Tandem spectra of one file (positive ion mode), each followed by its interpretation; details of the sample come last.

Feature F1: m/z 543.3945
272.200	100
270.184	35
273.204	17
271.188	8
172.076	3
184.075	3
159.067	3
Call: Tentative composition C36H51N2O2+. RT 5.3 min.
Fragment ions: 272.200 = C18H26NO+; 270.184 = C18H24NO+

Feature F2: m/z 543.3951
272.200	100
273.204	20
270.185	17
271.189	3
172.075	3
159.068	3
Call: Tentative composition C36H51N2O2+. RT 5.3 min.
Fragment ions: 272.200 = C18H26NO+; 270.185 = C18H24NO+

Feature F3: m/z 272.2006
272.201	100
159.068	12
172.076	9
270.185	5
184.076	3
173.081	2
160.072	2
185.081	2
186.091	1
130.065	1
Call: Likely 2-Nonylquinolin-4(1h)-One, CCCCCCCCCc1cc(=O)c2ccccc2[nH]1 or a close isomer (C18H25NO, [M+H]+). Class: Quinolines and derivatives. RT 5.3 min.
Structure candidates for C18H25NO [M+H]+, most likely first: 0.33 2-Nonylquinolin-4(1h)-One, CCCCCCCCCc1cc(=O)c2ccccc2[nH]1; 0.04 3-methyl-2-octyl-1H-quinolin-4-one, CCCCCCCCc1[nH]c2ccccc2c(=O)c1C; 0.63 none of these
Fragment ions: 272.201 = C18H26NO+ (precursor); 186.091 = C12H12NO+ (loss of C6H14); 172.076 = C11H10NO+; 159.068 = C10H9NO+•; 130.065 = C9H8N+

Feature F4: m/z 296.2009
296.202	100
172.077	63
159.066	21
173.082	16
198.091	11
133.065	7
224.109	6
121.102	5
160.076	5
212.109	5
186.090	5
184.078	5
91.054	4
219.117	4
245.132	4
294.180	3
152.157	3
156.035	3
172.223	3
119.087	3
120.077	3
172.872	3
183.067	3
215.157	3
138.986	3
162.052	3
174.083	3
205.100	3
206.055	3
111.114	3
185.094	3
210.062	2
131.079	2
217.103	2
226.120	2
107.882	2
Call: The ion is C20H26NO+. A better scan would help confirm this. RT 5.3 min.

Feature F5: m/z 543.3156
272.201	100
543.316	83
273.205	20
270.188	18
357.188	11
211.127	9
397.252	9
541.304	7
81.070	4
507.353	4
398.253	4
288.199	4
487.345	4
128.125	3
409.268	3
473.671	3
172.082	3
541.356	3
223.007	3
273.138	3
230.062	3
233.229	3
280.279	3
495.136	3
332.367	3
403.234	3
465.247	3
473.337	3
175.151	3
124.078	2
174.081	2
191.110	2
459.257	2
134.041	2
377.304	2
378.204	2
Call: Tentative composition C26H48NaO10+. This ion alone may not settle the call. RT 5.4 min.

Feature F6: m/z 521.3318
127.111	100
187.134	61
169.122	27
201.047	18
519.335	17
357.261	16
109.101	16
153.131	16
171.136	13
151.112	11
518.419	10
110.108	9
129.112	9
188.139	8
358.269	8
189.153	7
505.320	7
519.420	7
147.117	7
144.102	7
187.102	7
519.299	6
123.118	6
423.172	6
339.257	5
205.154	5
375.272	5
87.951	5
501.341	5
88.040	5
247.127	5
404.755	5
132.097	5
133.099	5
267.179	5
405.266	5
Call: Tentative composition C26H49O10+. RT 5.4 min.
Fragment ions: 375.272 = C20H39O6+; 267.179 = C12H27O6+; 169.122 = C10H17O2+; 151.112 = C10H15O+; 147.117 = C11H15+; 127.111 = C8H15O+; 123.118 = C9H15+; 109.101 = C8H13+

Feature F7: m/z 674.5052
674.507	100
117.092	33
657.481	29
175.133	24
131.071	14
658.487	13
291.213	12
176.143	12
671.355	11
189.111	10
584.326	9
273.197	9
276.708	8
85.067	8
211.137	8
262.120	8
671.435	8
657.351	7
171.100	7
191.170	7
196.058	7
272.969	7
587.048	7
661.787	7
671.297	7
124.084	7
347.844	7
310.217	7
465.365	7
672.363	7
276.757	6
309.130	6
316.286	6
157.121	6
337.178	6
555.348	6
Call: The ion is C33H72NO12+. A better scan would help confirm this. RT 5.3 min.

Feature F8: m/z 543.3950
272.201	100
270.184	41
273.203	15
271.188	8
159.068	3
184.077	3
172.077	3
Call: Tentative composition C36H51N2O2+. RT 5.3 min.
Fragment ions: 272.201 = C18H26NO+; 270.184 = C18H24NO+

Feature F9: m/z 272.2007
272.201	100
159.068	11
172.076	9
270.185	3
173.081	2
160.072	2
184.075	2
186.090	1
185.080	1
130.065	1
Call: Likely 2-Nonylquinolin-4(1h)-One, CCCCCCCCCc1cc(=O)c2ccccc2[nH]1 or a close isomer (C18H25NO, [M+H]+). Class: Quinolines and derivatives. RT 5.3 min.
Structure candidates for C18H25NO [M+H]+, most likely first: 0.33 2-Nonylquinolin-4(1h)-One, CCCCCCCCCc1cc(=O)c2ccccc2[nH]1; 0.04 3-methyl-2-octyl-1H-quinolin-4-one, CCCCCCCCc1[nH]c2ccccc2c(=O)c1C; 0.63 none of these
Fragment ions: 272.201 = C18H26NO+ (precursor); 186.090 = C12H12NO+ (loss of C6H14); 172.076 = C11H10NO+; 159.068 = C10H9NO+•; 130.065 = C9H8N+

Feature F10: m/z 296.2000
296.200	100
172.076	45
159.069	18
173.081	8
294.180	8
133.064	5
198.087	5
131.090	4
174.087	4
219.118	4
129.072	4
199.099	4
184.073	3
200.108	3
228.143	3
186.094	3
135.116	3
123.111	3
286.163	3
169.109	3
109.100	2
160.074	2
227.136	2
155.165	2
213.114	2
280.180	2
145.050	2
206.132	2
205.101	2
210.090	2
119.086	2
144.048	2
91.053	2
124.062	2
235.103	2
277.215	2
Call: Tentative composition C20H26NO+. A better scan would help confirm this. RT 5.3 min.
Fragment ions: 296.200 = C20H26NO+ (precursor); 172.076 = C11H10NO+; 159.069 = C10H9NO+•; 135.116 = C10H15+; 133.064 = C9H9O+; 119.086 = C9H11+; 91.053 = C7H7+

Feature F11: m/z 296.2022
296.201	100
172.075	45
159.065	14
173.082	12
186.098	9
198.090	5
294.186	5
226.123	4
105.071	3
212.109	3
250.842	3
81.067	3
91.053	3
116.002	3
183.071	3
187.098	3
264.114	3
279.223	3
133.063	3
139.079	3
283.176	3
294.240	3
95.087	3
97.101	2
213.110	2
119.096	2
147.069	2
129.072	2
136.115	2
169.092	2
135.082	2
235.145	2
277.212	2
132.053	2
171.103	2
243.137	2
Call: By mass alone: 97.101 C7H13+. RT 5.3 min.

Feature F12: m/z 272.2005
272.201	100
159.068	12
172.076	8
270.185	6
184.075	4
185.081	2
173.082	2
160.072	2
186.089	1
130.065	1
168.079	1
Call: Candidate ion formulas, none certain: C18H26NO+ (54% of fragment height). The first would be C18H25NO as [M+H]+. If C18H26NO+: peaks explained: 172.076 C11H10NO+, 130.065 C9H8N+. RT 5.3 min.

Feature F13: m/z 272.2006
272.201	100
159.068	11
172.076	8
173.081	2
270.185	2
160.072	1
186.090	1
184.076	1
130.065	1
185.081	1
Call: Likely 2-Nonylquinolin-4(1h)-One, CCCCCCCCCc1cc(=O)c2ccccc2[nH]1 or a close isomer (C18H25NO, [M+H]+). Class: Quinolines and derivatives. RT 5.3 min.
Structure candidates for C18H25NO [M+H]+, most likely first: 0.33 2-Nonylquinolin-4(1h)-One, CCCCCCCCCc1cc(=O)c2ccccc2[nH]1; 0.04 3-methyl-2-octyl-1H-quinolin-4-one, CCCCCCCCc1[nH]c2ccccc2c(=O)c1C; 0.63 none of these
Fragment ions: 272.201 = C18H26NO+ (precursor); 186.090 = C12H12NO+ (loss of C6H14); 172.076 = C11H10NO+; 159.068 = C10H9NO+•; 130.065 = C9H8N+

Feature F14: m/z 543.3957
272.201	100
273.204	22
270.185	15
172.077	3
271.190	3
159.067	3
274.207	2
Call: Tentative composition C36H51N2O2+. RT 5.3 min.
Fragment ions: 272.201 = C18H26NO+; 270.185 = C18H24NO+

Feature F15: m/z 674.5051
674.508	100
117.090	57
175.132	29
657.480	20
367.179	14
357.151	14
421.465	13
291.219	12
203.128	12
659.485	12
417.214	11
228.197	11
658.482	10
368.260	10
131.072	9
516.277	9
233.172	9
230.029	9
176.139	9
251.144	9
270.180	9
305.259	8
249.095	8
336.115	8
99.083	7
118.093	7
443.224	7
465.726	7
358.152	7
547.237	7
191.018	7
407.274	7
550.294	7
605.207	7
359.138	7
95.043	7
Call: The ion is C33H72NO12+. A better scan would help confirm this. RT 5.3 min.

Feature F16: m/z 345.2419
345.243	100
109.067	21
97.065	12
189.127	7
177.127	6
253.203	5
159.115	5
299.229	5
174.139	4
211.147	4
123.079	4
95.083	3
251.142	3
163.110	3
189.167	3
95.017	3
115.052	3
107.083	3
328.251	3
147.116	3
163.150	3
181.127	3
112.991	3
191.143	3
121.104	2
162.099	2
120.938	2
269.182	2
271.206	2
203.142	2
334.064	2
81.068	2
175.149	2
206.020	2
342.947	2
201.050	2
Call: Likely formula C22H32O3 ([M+H]+, ion C22H33O3+). RT 5.3 min.

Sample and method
Source: Homo sapiens
MS platform: maXis
Study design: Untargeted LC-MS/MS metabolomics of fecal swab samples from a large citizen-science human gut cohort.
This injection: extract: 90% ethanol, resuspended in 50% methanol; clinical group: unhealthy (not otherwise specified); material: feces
Project: AmericanGut3K dataset
